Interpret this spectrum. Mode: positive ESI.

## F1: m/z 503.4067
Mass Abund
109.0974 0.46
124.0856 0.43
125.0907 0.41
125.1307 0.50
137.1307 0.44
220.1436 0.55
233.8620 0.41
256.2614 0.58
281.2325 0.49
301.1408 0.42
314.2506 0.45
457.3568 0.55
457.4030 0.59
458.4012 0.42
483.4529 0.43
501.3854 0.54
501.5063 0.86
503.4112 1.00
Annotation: Best ion formula, uncertain: C32H55O4+. This scan alone may not settle the call. Some main peaks are unassigned, so the spectrum may be mixed. tR 630 s.

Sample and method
Species named by the depositors: Pseudomonas aeruginosa group
MS platform: maXis
Study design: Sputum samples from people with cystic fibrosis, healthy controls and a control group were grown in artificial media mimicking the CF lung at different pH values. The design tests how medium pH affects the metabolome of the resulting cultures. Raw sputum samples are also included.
Sample metadata: health: cystic fibrosis; material: sputum culture in artificial CF medium; setting: pH 6.5
Data set: WinCF pH Experiments
Keywords: cystic fibrosis
